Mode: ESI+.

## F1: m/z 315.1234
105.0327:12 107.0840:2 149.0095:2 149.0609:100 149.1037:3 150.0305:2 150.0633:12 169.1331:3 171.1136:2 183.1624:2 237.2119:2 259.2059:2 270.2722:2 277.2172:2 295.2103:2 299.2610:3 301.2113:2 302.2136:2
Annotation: Likely Diethylene glycol dibenzoate, O=C(OCCOCCOC(=O)c1ccccc1)c1ccccc1 (C18H18O5, [M+H]+). Elutes at 6.7 min.
Possible structures for C18H18O5 [M+H]+ (probability): Diethylene glycol dibenzoate, O=C(OCCOCCOC(=O)c1ccccc1)c1ccccc1 (0.86); none of these (0.14)

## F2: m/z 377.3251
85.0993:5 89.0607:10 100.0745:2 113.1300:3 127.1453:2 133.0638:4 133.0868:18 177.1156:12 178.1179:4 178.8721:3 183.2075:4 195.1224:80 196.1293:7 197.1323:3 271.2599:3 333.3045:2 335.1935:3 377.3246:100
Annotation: C21H45O5+; most likely C21H44O5 as [M+H]+. No structure assigned. A better scan would help confirm this. Elutes at 6.6 min.
Possible structures for C21H44O5 [M+H]+ (probability): 2-[2-[2-(2-tridecoxyethoxy)ethoxy]ethoxy]ethanol, CCCCCCCCCCCCCOCCOCCOCCOCCO (0.31); 1-[2-[2-[2-(2-hexoxyethoxy)ethoxy]ethoxy]ethoxy]heptane, CCCCCCCOCCOCCOCCOCCOCCCCCC (0.03); 2-[2-[2-(2-tridecan-5-yloxyethoxy)ethoxy]ethoxy]ethanol, CCCCCCCCC(CCCC)OCCOCCOCCOCCO (0.03); 1-[2-[2-[2-(2-pentoxyethoxy)ethoxy]ethoxy]ethoxy]octane, CCCCCCCCOCCOCCOCCOCCOCCCCC (0.03); 2-[2-[2-(2-tridecan-6-yloxyethoxy)ethoxy]ethoxy]ethanol, CCCCCCCC(CCCCC)OCCOCCOCCOCCO (0.03); none of these (0.57)

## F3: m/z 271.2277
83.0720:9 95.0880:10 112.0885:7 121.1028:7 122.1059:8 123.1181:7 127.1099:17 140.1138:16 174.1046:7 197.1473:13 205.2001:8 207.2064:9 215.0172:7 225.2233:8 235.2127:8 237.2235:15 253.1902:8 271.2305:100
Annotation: Losses from the precursor: CH2O2 to 225.2233. By mass alone: 123.1181 C9H15+. Elutes at 6.0 min.

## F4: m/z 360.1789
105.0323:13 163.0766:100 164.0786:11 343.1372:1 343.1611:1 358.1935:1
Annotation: [M+NH4]+ of C20H22O5; best candidate, uncertain: Di(propylene glycol) dibenzoate, CC(COCC(C)OC(=O)c1ccccc1)OC(=O)c1ccccc1. Elutes at 5.9 min.
Possible structures for C20H22O5 [M+NH4]+ (probability): Di(propylene glycol) dibenzoate, CC(COCC(C)OC(=O)c1ccccc1)OC(=O)c1ccccc1 (0.63); 2-(2-benzoyloxypropoxy)propyl benzoate, CC(COC(=O)c1ccccc1)OCC(C)OC(=O)c1ccccc1 (0.14); 2-(1-benzoyloxypropan-2-yloxy)propyl benzoate, CC(COC(=O)c1ccccc1)OC(C)COC(=O)c1ccccc1 (0.06); 3-(3-benzoyloxypropoxy)propyl benzoate, O=C(OCCCOCCCOC(=O)c1ccccc1)c1ccccc1 (0.04); none of these (0.13)

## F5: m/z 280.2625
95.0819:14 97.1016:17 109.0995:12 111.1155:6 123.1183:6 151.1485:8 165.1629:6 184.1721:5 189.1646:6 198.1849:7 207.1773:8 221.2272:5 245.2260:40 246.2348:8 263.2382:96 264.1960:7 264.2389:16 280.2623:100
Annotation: Main product ions: 263.2382 C18H31O+, 245.2260 C18H29+, 97.1016 C7H13+. Best ion formula, uncertain: C18H34NO+. Elutes at 6.8 min.

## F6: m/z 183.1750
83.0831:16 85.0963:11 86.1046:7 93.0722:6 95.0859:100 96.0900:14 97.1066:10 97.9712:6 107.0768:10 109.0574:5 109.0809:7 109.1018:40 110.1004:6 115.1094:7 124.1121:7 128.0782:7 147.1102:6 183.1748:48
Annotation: Tentatively Dodecanoic acid, CCCCCCCCCCCC(=O)O or a related isomer (C12H24O2, [M+H-H2O]+). A better scan would help confirm this. Elutes at 6.2 min.
Possible structures for C12H24O2 [M+H-H2O]+ (probability): Dodecanoic acid, CCCCCCCCCCCC(=O)O (0.59); none of these (0.41)

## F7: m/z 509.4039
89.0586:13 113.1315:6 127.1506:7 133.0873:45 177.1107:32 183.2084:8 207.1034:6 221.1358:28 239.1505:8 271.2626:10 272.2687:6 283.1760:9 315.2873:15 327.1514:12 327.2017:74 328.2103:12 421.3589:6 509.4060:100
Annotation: Best ion formula, uncertain: C27H57O8+. A better scan would help confirm this. Elutes at 6.6 min.

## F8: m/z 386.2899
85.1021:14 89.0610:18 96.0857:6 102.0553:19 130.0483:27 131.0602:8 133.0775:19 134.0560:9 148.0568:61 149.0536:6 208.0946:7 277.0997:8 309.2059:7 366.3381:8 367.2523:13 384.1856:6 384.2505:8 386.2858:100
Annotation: Fragments: 309.2059 C18H29O4+, 208.0946 C11H14NO3+, 130.0483 C5H8NO3+, 102.0553 C4H8NO2+, 85.1021 C6H13+. Composition C21H40NO5+; not identified further. Elutes at 6.4 min.

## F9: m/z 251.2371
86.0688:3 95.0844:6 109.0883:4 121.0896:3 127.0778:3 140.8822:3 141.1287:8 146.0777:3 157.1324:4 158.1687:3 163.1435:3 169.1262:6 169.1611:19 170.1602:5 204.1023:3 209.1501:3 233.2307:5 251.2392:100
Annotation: Composition C17H31O+; not identified further. A better scan would help confirm this. Elutes at 6.4 min.

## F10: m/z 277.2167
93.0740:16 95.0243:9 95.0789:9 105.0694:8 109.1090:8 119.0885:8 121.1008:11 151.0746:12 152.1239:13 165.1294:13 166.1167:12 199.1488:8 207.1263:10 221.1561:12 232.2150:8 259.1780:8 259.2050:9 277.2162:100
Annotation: Composition C18H29O2+; not identified further. A better scan would help confirm this. Elutes at 6.2 min.

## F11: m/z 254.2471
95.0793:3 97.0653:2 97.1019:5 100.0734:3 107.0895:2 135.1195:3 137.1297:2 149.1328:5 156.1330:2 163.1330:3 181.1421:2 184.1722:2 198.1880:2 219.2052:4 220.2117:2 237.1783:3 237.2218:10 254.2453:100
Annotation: Best ion formula, uncertain: C16H32NO+. Elutes at 6.5 min.

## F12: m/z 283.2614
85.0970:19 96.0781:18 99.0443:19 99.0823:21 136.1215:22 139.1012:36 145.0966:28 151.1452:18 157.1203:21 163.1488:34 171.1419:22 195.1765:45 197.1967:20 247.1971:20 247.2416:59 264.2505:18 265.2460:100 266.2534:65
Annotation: Composition C18H35O2+; not identified further. A better scan would help confirm this. Much of the strong signal is not assigned to this ion. Elutes at 6.5 min.

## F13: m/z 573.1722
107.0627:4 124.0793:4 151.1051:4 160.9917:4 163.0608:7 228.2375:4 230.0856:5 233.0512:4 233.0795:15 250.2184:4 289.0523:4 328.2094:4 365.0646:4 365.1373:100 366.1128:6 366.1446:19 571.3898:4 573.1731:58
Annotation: C30H30NaO10+; most likely C30H30O10 as [M+Na]+. No structure assigned. A better scan would help confirm this. Elutes at 6.1 min.
Possible structures for C30H30O10 [M+Na]+ (probability): O=C(OCCOCCOC(=O)c1ccccc1C(=O)OCCOCCOC(=O)c1ccccc1)c1ccccc1 (in silico) (0.13); none of these (0.87)

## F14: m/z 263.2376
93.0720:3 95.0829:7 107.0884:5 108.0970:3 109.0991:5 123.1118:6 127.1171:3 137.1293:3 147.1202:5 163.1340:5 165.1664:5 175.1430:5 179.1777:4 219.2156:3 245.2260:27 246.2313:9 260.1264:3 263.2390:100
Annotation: Composition C18H31O+; not identified further. Elutes at 6.2 min.

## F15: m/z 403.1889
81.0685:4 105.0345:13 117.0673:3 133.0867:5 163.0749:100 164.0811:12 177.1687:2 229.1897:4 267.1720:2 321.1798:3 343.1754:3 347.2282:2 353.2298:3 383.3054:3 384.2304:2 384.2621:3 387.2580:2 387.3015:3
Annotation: Best ion formula, uncertain: C21H27N2O6+. Elutes at 6.2 min.

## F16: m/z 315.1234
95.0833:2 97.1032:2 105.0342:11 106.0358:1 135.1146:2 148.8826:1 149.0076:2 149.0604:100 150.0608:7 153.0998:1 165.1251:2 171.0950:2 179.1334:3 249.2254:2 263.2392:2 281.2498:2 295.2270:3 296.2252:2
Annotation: Likely Diethylene glycol dibenzoate, O=C(OCCOCCOC(=O)c1ccccc1)c1ccccc1 (C18H18O5, [M+H]+). A better scan would help confirm this. Elutes at 6.0 min.
Possible structures for C18H18O5 [M+H]+ (probability): Diethylene glycol dibenzoate, O=C(OCCOCCOC(=O)c1ccccc1)c1ccccc1 (0.87); none of these (0.13)

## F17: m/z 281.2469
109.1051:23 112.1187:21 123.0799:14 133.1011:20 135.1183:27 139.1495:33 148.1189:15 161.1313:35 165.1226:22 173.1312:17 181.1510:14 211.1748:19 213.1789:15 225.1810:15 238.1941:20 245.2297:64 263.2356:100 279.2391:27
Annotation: Composition C18H33O2+; not identified further. Elutes at 6.1 min.

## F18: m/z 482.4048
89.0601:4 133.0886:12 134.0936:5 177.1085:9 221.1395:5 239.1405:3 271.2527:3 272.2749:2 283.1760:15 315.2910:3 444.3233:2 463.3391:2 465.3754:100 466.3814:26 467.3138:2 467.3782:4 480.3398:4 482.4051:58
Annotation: C25H56NO7+; most likely C25H52O7 as [M+NH4]+. No structure assigned. Elutes at 6.7 min.
Possible structures for C25H52O7 [M+NH4]+ (probability): CCCCCCCCCCCCCOCCOCCOCCOCCOCCOCCO (0.33); CC(C)CCCCCCCCCCOCCOCCOCCOCCOCCOCCO (0.15); none of these (0.52)

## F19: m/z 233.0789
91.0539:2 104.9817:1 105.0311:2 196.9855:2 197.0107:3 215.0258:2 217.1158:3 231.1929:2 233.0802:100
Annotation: Composition C11H14NaO4+; not identified further. This ion alone may not settle the call. Elutes at 6.2 min.

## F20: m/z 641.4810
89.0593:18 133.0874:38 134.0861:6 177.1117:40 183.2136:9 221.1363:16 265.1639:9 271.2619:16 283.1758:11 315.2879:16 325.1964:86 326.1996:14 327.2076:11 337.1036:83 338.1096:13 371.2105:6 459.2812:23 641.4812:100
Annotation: Fragments: 459.2812 C20H43O11+, 177.1117 C8H17O4+, 133.0874 C6H13O3+. C33H69O11+; most likely C33H68O11 as [M+H]+. No structure assigned. Elutes at 6.7 min.

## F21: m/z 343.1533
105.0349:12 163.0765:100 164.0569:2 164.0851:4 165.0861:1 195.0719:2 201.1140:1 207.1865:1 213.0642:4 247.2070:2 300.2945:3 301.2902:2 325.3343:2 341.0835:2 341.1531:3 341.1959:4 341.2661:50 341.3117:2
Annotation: [M+H]+ of C20H22O5; best candidate, uncertain: Di(propylene glycol) dibenzoate, CC(COCC(C)OC(=O)c1ccccc1)OC(=O)c1ccccc1. A better scan would help confirm this. Elutes at 6.4 min.
Possible structures for C20H22O5 [M+H]+ (probability): Di(propylene glycol) dibenzoate, CC(COCC(C)OC(=O)c1ccccc1)OC(=O)c1ccccc1 (0.59); 2-(2-benzoyloxypropoxy)propyl benzoate, CC(COC(=O)c1ccccc1)OCC(C)OC(=O)c1ccccc1 (0.05); none of these (0.36)

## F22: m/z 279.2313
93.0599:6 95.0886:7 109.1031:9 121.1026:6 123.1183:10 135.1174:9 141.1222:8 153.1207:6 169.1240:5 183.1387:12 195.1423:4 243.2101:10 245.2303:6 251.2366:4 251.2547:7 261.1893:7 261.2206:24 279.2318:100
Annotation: Assigned ions: 261.2206 C18H29O+, 183.1387 C11H19O2+. Composition C18H31O2+; not identified further. Elutes at 6.4 min.

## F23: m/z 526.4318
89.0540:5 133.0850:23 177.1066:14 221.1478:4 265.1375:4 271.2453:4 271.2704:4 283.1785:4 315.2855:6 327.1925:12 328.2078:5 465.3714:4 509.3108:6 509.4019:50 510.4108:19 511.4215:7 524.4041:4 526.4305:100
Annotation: C27H60NO8+; most likely C27H56O8 as [M+NH4]+. No structure assigned. A better scan would help confirm this. Elutes at 6.7 min.
Possible structures for C27H56O8 [M+NH4]+ (probability): CCCCCCCCCCCCCOCCOCCOCCOCCOCCOCCOCCO (0.18); CC(C)CCCCCCCCCCOCCOCCOCCOCCOCCOCCOCCO (0.13); none of these (0.69)

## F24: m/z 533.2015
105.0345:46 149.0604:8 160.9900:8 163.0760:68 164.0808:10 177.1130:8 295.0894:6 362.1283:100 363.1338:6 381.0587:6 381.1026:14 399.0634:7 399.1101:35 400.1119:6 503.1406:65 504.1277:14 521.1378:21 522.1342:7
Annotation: [M+H]+ of C26H25FN8O4; best candidate, uncertain: C#CCN(Cc1cc2c(=O)[nH]c(C)nc2cc1C)c1ccc(C(=O)NC(CCc2nn[nH]n2)C(=O)O)c(F)c1. A better scan would help confirm this. Elutes at 6.1 min.
Possible structures for C26H25FN8O4 [M+H]+ (probability): C#CCN(Cc1cc2c(=O)[nH]c(C)nc2cc1C)c1ccc(C(=O)NC(CCc2nn[nH]n2)C(=O)O)c(F)c1 (0.65); none of these (0.35)

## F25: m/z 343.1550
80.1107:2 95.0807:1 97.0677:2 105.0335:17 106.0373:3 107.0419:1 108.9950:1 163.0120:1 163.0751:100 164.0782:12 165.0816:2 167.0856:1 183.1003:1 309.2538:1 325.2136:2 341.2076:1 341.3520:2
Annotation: [M+H]+ of C20H22O5; probably Di(propylene glycol) dibenzoate, CC(COCC(C)OC(=O)c1ccccc1)OC(=O)c1ccccc1 or a near isomer. A better scan would help confirm this. Elutes at 6.0 min.
Possible structures for C20H22O5 [M+H]+ (probability): Di(propylene glycol) dibenzoate, CC(COCC(C)OC(=O)c1ccccc1)OC(=O)c1ccccc1 (0.38); 2-(2-benzoyloxypropoxy)propyl benzoate, CC(COC(=O)c1ccccc1)OCC(C)OC(=O)c1ccccc1 (0.05); 3-(3-benzoyloxypropoxy)propyl benzoate, O=C(OCCCOCCCOC(=O)c1ccccc1)c1ccccc1 (0.04); none of these (0.53)

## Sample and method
Sample origin: Homo sapiens
Instrument: maXis
Preparation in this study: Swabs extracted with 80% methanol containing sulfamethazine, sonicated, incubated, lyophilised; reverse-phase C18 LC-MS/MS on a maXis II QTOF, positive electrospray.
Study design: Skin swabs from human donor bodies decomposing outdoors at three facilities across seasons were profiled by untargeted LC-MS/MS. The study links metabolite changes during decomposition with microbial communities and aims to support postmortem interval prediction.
Material: skin swab
Extract: 80% methanol
Treatment: decomposition of donor body outdoors
Method: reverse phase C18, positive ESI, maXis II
Clinical group: deceased
Project: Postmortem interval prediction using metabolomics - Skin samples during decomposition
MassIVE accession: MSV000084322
